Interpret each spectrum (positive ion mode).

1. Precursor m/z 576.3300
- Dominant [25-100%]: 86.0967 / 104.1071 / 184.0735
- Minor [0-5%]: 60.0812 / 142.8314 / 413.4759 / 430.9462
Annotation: Likely formula C28H50NO9P ([M+H]+, ion C28H51NO9P+). Estimated probability 0.97. RT 4.7 min.
Peak assignments: 86.0967 C5H12N+; 104.1071 C5H14NO+; 184.0735 C5H15NO4P+

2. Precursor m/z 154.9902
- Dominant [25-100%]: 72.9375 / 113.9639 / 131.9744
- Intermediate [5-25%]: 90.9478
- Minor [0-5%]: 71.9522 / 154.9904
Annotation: Reads as inorganic or metal-containing ion. Estimated probability 0.80. RT 4.8 min.

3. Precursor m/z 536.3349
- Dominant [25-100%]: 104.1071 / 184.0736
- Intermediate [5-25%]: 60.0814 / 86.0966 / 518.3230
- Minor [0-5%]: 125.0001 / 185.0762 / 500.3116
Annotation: A weak lead: LPC 18:2;O, C26H50NO8P, [M+H]+. Estimated probability 0.95. RT 5.0 min.
Peak assignments: 60.0814 C3H10N+; 86.0966 C5H12N+; 104.1071 C5H14NO+; 184.0736 C5H15NO4P+; 518.3230 C26H49NO7P+ (loss of H2O)

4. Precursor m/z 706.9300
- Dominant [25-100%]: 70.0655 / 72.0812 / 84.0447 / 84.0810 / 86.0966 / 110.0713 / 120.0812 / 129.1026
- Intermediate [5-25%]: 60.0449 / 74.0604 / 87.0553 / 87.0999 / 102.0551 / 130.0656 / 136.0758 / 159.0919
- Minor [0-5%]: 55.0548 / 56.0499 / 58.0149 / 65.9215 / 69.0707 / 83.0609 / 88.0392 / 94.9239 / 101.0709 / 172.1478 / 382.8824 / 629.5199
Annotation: Low-mass fragments fit 159.0919 C10H11N2+, 136.0758 C8H10NO+, 130.0656 C9H8N+, 129.1026 C6H13N2O+, 120.0812 C8H10N+, 110.0713 C5H8N3+, 102.0551 C4H8NO2+, 87.0553 C3H7N2O+, 86.0966 C5H12N+, 84.0810 C5H10N+, 84.0447 C4H6NO+, 74.0604 C3H8NO+, 72.0812 C4H10N+, 70.0655 C4H8N+, 60.0449 C2H6NO+. Possible markers: 136.0758 (tyrosine immonium), 120.0812 (phenylalanine immonium), 110.0713 (histidine immonium). No confident formula. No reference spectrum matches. RT 4.7 min.

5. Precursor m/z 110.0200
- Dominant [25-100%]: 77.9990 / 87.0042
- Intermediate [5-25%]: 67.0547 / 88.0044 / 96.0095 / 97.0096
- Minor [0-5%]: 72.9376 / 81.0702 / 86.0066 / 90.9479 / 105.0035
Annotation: Probably not a sample metabolite as such: magnesium adduct ion, MgC2H4N3O+. A better scan would help confirm this. Estimated probability 0.89. RT 4.7 min.

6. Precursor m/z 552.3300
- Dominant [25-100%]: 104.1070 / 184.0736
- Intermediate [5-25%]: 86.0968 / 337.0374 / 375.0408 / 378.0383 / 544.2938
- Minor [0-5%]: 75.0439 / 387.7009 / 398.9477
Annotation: A weak lead: LPC 18:2;O2, C26H50NO9P, [M+H]+. Estimated probability 0.88. RT 4.4 min.
Peak assignments: 75.0439 C3H7O2+; 86.0968 C5H12N+; 104.1070 C5H14NO+; 184.0736 C5H15NO4P+

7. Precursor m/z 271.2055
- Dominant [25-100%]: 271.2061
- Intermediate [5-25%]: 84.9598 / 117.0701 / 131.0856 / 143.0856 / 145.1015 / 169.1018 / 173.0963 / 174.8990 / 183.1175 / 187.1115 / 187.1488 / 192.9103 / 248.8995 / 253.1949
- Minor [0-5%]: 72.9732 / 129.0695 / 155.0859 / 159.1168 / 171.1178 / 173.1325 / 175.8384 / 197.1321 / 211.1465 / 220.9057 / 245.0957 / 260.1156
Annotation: Best ion formula, uncertain: C19H27O+. Estimated probability 0.86. RT 4.5 min.
Peak assignments: 117.0701 C9H9+ (loss of C10H18O); 129.0695 C10H9+ (loss of C9H18O); 131.0856 C10H11+ (loss of C9H16O); 143.0856 C11H11+ (loss of C8H16O); 145.1015 C11H13+ (loss of C8H14O); 155.0859 C12H11+ (loss of C7H16O); 159.1168 C12H15+ (loss of C7H12O); 169.1018 C13H13+ (loss of C6H14O); 171.1178 C13H15+ (loss of C6H12O); 173.0963 C12H13O+ (loss of C7H14); 173.1325 C13H17+ (loss of C6H10O); 183.1175 C14H15+ (loss of C5H12O); 187.1115 C13H15O+ (loss of C6H12); 187.1488 C14H19+ (loss of C5H8O); 197.1321 C15H17+ (loss of C4H10O); 253.1949 C19H25+ (loss of H2O); 271.2061 precursor

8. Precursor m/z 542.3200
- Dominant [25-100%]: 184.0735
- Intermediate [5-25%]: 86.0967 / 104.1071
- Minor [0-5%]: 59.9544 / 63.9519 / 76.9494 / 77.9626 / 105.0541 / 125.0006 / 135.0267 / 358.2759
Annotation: Low-mass fragments fit 104.1071 C5H14NO+, 86.0967 C5H12N+. Possible markers: 104.1071 (choline). Candidate ion formulas, none certain: C26H50NNaO7P+ 0.12. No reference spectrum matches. RT 5.0 min.

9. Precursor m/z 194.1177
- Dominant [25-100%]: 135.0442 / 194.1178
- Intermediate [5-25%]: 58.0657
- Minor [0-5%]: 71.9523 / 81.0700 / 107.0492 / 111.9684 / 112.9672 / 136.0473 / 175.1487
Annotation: Tentatively (4-carboxyphenyl)methyl-trimethylazanium, C[N+](C)(C)Cc1ccc(C(=O)O)cc1 (C11H16NO2, [M]+). Estimated probability 0.57. RT 4.7 min.
Chance of each structure for C11H16NO2 [M]+: (4-carboxyphenyl)methyl-trimethylazanium, C[N+](C)(C)Cc1ccc(C(=O)O)cc1 (57%); (3-carboxyphenyl)methyl-trimethylazanium, C[N+](C)(C)Cc1cccc(C(=O)O)c1 (6%); not listed (37%)
Peak assignments: 58.0657 C3H8N+ (loss of C8H8O2); 135.0442 C8H7O2+ (loss of C3H9N); 194.1178 precursor

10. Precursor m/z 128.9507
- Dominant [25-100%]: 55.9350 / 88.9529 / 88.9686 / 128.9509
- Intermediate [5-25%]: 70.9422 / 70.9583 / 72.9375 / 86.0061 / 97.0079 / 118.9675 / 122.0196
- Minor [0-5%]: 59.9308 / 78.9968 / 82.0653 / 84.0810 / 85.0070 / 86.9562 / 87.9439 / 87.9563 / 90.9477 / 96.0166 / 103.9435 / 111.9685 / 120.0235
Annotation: Reads as inorganic or metal-containing ion. Estimated probability 0.80. RT 4.7 min.

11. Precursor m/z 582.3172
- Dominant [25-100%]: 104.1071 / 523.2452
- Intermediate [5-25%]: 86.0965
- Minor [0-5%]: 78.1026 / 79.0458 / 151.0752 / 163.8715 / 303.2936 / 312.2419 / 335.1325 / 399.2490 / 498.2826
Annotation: A weak lead: PC 20:3, C28H50NO8P, [M+Na]+. Estimated probability 0.58. RT 5.0 min.
Peak assignments: 86.0965 C5H12N+; 104.1071 C5H14NO+; 523.2452 C25H41NaO8P+ (loss of C3H9N)

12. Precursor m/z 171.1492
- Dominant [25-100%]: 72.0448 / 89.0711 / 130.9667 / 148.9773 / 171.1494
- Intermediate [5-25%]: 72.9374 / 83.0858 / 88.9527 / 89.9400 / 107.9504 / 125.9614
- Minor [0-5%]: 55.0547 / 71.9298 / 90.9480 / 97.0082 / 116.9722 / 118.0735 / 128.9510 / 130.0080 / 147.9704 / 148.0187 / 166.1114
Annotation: Best ion formula, uncertain: C9H19N2O+. RT 4.8 min.

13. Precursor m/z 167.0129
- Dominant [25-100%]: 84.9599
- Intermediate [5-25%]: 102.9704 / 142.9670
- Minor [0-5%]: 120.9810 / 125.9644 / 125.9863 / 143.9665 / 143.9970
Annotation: Reads as inorganic or metal-containing ion. Estimated probability 0.80. RT 5.0 min.

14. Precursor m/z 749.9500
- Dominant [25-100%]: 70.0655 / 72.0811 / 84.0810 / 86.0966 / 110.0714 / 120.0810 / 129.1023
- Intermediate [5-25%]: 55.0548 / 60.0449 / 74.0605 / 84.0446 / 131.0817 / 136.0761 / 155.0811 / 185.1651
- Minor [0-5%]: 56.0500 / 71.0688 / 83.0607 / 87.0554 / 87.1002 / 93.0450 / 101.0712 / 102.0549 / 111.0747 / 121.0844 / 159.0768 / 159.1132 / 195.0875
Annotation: Low-mass fragments fit 136.0761 C8H10NO+, 131.0817 C5H11N2O2+, 129.1023 C6H13N2O+, 120.0810 C8H10N+, 110.0714 C5H8N3+, 86.0966 C5H12N+, 84.0810 C5H10N+, 84.0446 C4H6NO+, 74.0605 C3H8NO+, 72.0811 C4H10N+, 70.0655 C4H8N+, 60.0449 C2H6NO+, 55.0548 C4H7+. Possible markers: 120.0810 (phenylalanine immonium), 110.0714 (histidine immonium), 86.0966 (leucine or isoleucine immonium). No confident formula. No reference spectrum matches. RT 4.5 min.

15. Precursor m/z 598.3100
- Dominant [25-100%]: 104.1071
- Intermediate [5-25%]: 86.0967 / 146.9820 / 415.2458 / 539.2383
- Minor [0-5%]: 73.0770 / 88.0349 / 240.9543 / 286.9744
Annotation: Best ion formula, uncertain: C28H50NNaO9P+. Likely class: Glycerophospholipids. Estimated probability 0.59. RT 4.9 min.
Peak assignments: 86.0967 C5H12N+; 104.1071 C5H14NO+; 146.9820 C2H5NaO4P+; 539.2383 C25H41NaO9P+ (loss of C3H9N)

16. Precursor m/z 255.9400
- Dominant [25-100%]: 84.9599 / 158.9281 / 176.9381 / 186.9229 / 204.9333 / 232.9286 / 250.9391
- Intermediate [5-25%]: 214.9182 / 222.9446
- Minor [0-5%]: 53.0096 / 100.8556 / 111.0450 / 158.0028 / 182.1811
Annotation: Reads as inorganic or metal-containing ion. Estimated probability 0.80. RT 4.5 min.

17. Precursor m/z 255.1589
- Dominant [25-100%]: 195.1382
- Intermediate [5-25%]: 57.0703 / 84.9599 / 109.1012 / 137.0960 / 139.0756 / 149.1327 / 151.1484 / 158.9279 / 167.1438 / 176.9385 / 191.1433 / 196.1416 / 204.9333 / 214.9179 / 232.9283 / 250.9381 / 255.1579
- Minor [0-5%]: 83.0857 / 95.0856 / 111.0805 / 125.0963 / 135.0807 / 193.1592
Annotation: Likely formula C14H22O4 ([M+H]+, ion C14H23O4+). Estimated probability 0.90. RT 4.8 min.
Peak assignments: 57.0703 C4H9+ (loss of C10H14O4); 95.0856 C7H11+ (loss of C7H12O4); 109.1012 C8H13+ (loss of C6H10O4); 125.0963 C8H13O+ (loss of C6H10O3); 135.0807 C9H11O+ (loss of C5H12O3); 137.0960 C9H13O+ (loss of C5H10O3); 139.0756 C8H11O2+ (loss of C6H12O2); 149.1327 C11H17+ (loss of C3H6O4); 151.1484 C11H19+ (loss of C3H4O4); 167.1438 C11H19O+ (loss of C3H4O3); 191.1433 C13H19O+ (loss of CH2O2 + H2O); 195.1382 C12H19O2+ (loss of C2H4O2); 255.1579 precursor

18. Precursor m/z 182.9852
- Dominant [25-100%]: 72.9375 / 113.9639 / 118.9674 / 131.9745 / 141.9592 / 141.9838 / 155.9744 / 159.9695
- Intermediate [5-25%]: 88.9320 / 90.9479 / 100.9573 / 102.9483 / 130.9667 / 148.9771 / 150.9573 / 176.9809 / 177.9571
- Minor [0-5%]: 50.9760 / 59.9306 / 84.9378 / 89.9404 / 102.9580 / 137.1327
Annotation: Reads as inorganic or metal-containing ion. Estimated probability 0.80. RT 5.0 min.

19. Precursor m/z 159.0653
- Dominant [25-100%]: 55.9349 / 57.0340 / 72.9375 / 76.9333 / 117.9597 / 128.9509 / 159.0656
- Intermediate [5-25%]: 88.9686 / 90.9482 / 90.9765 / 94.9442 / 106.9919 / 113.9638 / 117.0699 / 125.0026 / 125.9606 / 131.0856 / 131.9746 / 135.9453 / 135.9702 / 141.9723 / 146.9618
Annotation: Likely formula C7H10O4 ([M+H]+, ion C7H11O4+). Some main peaks are unassigned, so the spectrum may be mixed. RT 4.5 min.

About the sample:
Species: Mus musculus
Acquired on: Q Exactive
Preparation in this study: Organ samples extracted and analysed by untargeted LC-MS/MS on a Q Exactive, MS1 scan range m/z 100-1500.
Sex: female
Material: lung
Project: ABX 3D Mouse Plates 22-28
Tags: 3DMouse
